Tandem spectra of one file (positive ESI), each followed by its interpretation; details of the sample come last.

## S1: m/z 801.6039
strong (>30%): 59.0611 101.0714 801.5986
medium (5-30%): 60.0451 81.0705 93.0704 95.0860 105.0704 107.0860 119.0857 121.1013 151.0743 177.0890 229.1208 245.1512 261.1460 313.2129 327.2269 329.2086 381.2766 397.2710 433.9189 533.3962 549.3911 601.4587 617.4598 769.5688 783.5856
By mass alone: 119.0857 C9H11+, 107.0860 C8H11+, 105.0704 C8H9+, 101.0714 C4H9N2O+, 95.0860 C7H11+, 93.0704 C7H9+, 81.0705 C6H9+. RT = 8.5 min

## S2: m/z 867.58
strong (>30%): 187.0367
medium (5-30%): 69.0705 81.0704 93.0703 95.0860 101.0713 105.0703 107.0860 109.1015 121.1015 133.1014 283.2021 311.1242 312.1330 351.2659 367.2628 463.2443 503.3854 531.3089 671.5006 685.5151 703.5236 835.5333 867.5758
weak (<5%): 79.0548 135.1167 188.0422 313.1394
By mass alone: 109.1015 C8H13+, 107.0860 C8H11+, 105.0703 C8H9+, 101.0713 C4H9N2O+, 95.0860 C7H11+, 93.0703 C7H9+, 81.0704 C6H9+, 69.0705 C5H9+. RT = 8.5 min

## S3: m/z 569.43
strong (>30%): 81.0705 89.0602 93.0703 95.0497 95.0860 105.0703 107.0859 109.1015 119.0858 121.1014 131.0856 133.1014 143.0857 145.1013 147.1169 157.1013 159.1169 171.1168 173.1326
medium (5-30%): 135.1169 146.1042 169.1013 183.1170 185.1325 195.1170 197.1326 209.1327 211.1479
By mass alone: 173.1326 C13H17+, 171.1168 C13H15+, 169.1013 C13H13+, 159.1169 C12H15+, 157.1013 C12H13+, 147.1169 C11H15+, 145.1013 C11H13+, 143.0857 C11H11+, 131.0856 C10H11+, 119.0858 C9H11+, 109.1015 C8H13+, 107.0859 C8H11+, 105.0703 C8H9+, 95.0860 C7H11+, 95.0497 C6H7O+, 93.0703 C7H9+, 89.0602 C4H9O2+, 81.0705 C6H9+. RT = 8.5 min

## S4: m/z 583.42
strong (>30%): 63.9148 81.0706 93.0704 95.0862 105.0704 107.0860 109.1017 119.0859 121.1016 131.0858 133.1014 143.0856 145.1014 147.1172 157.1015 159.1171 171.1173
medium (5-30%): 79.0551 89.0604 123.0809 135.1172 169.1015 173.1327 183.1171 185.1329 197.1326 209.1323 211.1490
By mass alone: 173.1327 C13H17+, 171.1173 C13H15+, 169.1015 C13H13+, 159.1171 C12H15+, 157.1015 C12H13+, 147.1172 C11H15+, 145.1014 C11H13+, 143.0856 C11H11+, 131.0858 C10H11+, 123.0809 C8H11O+, 119.0859 C9H11+, 109.1017 C8H13+, 107.0860 C8H11+, 105.0704 C8H9+, 95.0862 C7H11+, 93.0704 C7H9+, 89.0604 C4H9O2+. RT = 8.4 min

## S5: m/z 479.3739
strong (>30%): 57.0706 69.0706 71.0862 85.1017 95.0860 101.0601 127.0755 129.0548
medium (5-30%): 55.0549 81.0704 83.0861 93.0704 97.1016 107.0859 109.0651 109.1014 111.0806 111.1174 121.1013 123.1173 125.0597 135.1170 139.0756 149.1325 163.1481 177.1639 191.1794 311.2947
By mass alone: 163.1481 C12H19+, 149.1325 C11H17+, 139.0756 C8H11O2+, 129.0548 C6H9O3+, 127.0755 C7H11O2+, 125.0597 C7H9O2+, 123.1173 C9H15+, 111.1174 C8H15+, 111.0806 C7H11O+, 109.1014 C8H13+, 109.0651 C7H9O+, 107.0859 C8H11+, 101.0601 C5H9O2+, 97.1016 C7H13+, 95.0860 C7H11+, 93.0704 C7H9+, 85.1017 C6H13+, 83.0861 C6H11+, 81.0704 C6H9+, 71.0862 C5H11+. RT = 8.5 min

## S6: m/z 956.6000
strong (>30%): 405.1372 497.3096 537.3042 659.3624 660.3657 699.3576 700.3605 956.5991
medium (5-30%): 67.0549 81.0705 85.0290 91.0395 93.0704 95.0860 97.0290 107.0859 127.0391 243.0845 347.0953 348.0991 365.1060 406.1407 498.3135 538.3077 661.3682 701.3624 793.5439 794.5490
By mass alone: 127.0391 C6H7O3+, 107.0859 C8H11+, 97.0290 C5H5O2+, 95.0860 C7H11+, 93.0704 C7H9+, 91.0395 C3H7O3+, 85.0290 C4H5O2+, 81.0705 C6H9+. RT = 8.4 min

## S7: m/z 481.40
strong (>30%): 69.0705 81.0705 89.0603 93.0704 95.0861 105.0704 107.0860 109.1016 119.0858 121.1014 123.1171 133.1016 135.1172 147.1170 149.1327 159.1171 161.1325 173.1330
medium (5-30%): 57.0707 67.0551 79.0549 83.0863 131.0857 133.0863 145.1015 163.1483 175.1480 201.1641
By mass alone: 173.1330 C13H17+, 163.1483 C12H19+, 161.1325 C12H17+, 159.1171 C12H15+, 149.1327 C11H17+, 147.1170 C11H15+, 145.1015 C11H13+, 131.0857 C10H11+, 123.1171 C9H15+, 119.0858 C9H11+, 109.1016 C8H13+, 107.0860 C8H11+, 105.0704 C8H9+, 95.0861 C7H11+, 93.0704 C7H9+, 89.0603 C4H9O2+, 81.0705 C6H9+. RT = 8.4 min

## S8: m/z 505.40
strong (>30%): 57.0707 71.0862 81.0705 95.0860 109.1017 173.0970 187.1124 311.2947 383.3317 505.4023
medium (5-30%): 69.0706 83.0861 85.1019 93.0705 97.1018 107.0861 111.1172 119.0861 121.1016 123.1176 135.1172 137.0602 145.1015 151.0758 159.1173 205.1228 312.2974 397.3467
By mass alone: 159.1173 C12H15+, 151.0758 C9H11O2+, 145.1015 C11H13+, 137.0602 C8H9O2+, 119.0861 C9H11+, 111.1172 C8H15+, 109.1017 C8H13+, 107.0861 C8H11+, 97.1018 C7H13+, 95.0860 C7H11+, 93.0705 C7H9+, 83.0861 C6H11+, 81.0705 C6H9+. RT = 8.5 min

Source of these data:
Organism: Euphorbiaceae
MS platform: Q-Exactive Plus
Preparation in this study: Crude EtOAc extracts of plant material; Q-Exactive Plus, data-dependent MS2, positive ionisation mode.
Method: Q-Exactive Plus, ddMS2, positive mode
Material: plant crude extract
Extract: ethyl acetate
Setting: New Caledonia
Data set: New Caledonian Euphorbiaceae part1
MassIVE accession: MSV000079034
